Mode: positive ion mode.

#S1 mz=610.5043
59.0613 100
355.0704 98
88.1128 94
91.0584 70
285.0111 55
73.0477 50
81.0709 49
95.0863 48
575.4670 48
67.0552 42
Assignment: Ion formula C36H68NO6+; adduct and structure open. RT = 6.3 min

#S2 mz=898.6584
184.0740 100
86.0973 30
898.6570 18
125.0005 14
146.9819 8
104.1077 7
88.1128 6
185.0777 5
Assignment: Fragments with one fitting formula: 104.1077 C5H14NO+, 88.1128 C5H14N+, 86.0973 C5H12N+. RT = 14.3 min

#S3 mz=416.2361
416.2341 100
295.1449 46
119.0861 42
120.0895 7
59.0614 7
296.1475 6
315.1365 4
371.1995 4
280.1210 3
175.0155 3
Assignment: Fragments with one fitting formula: 119.0861 C9H11+, 59.0614 C2H7N2+. RT = 2.6 min

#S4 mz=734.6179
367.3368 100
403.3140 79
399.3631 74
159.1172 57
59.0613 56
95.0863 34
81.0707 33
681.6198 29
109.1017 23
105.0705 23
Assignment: Fragments with one fitting formula: 109.1017 C8H13+, 105.0705 C8H9+, 95.0863 C7H11+, 81.0707 C6H9+, 59.0613 C2H7N2+. RT = 17.0 min

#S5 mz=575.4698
59.0613 100
81.0705 77 C6H9+
67.0552 51 C5H7+
95.0860 46 C7H11+
575.4674 43 precursor
557.4580 36 C36H61O4+
69.0706 32 C5H9+
91.9325 30
121.1014 29 C9H13+
93.0705 15 C7H9+
Assignment: Tentative composition C36H63O5+. This spectrum alone may not be enough to confirm it. RT = 6.0 min

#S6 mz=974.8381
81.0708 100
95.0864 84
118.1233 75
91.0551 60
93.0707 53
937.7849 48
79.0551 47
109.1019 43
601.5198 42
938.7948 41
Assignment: Fragments with one fitting formula: 118.1233 C6H16NO+, 109.1019 C8H13+, 95.0864 C7H11+, 93.0707 C7H9+, 91.0551 C7H7+, 81.0708 C6H9+, 79.0551 C6H7+. RT = 16.1 min

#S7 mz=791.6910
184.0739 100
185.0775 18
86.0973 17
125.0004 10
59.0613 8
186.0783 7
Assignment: Fragments with one fitting formula: 86.0973 C5H12N+, 59.0613 C2H7N2+. RT = 14.3 min

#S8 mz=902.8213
603.5373 100 C37H72NaO4+
95.0864 36 C7H11+
604.5408 33
81.0708 31 C6H9+
69.0707 23 C5H9+
83.0864 23 C6H11+
602.5269 22
67.0552 22 C5H7+
601.5206 18 C37H70NaO4+
109.1019 18 C8H13+
Assignment: Tentative composition C55H109NNaO6+. This ion alone may not settle the call. RT = 17.4 min

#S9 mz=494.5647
494.5673 100 precursor
270.3152 11 C18H40N+
57.0708 6 C4H9+
71.0862 5 C5H11+
85.1018 4 C6H13+
54.9524 4
102.1284 3 C6H16N+
89.0604 3
73.0292 1
97.1021 1 C7H13+
Assignment: Tentative composition C34H72N+. Likely class: Organonitrogen compounds. RT = 12.2 min

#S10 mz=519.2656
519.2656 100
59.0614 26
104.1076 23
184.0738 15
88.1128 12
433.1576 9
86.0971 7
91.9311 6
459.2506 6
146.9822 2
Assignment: Fragments with one fitting formula: 104.1076 C5H14NO+, 88.1128 C5H14N+, 86.0971 C5H12N+, 59.0614 C2H7N2+. RT = 4.5 min

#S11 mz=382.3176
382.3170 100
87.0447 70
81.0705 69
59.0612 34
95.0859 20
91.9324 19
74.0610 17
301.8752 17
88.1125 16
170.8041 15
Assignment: Fragments with one fitting formula: 95.0859 C7H11+, 88.1125 C5H14N+, 87.0447 C4H7O2+, 81.0705 C6H9+, 74.0610 C3H8NO+, 59.0612 C2H7N2+. Candidate ion formulas, none certain: C20H40N5O2+ (score 0.13, explains 68%). RT = 4.4 min

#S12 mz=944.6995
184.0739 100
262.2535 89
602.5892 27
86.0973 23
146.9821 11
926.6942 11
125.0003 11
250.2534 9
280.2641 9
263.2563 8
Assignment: Mass differences fit H2O to 926.6942. Fragments with one fitting formula: 86.0973 C5H12N+. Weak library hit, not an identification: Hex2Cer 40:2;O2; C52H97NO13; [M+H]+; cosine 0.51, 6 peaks. RT = 13.4 min

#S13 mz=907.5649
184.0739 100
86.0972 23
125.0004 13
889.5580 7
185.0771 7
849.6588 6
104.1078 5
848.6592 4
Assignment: Fragments with one fitting formula: 104.1078 C5H14NO+, 86.0972 C5H12N+. RT = 13.5 min

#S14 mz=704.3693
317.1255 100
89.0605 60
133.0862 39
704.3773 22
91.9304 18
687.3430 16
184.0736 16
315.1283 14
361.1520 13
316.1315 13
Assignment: Mass differences fit NH3 to 687.3430. Fragments with one fitting formula: 89.0605 C4H9O2+. RT = 3.8 min

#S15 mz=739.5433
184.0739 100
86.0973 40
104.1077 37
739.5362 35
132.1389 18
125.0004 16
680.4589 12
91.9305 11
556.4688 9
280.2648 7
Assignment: Fragments with one fitting formula: 132.1389 C7H18NO+, 104.1077 C5H14NO+, 86.0973 C5H12N+. RT = 12.3 min

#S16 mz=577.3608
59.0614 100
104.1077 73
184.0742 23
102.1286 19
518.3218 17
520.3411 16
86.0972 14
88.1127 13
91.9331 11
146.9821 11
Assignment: Fragments with one fitting formula: 104.1077 C5H14NO+, 102.1286 C6H16N+, 88.1127 C5H14N+, 86.0972 C5H12N+, 59.0614 C2H7N2+. RT = 3.7 min

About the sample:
Sample origin: Homo sapiens
Acquired on: Q-Exactive
Preparation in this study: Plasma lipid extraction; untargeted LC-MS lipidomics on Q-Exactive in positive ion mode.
Material: plasma
Clinical group: normal control
Method: positive mode LC-MS, Q-Exactive
Data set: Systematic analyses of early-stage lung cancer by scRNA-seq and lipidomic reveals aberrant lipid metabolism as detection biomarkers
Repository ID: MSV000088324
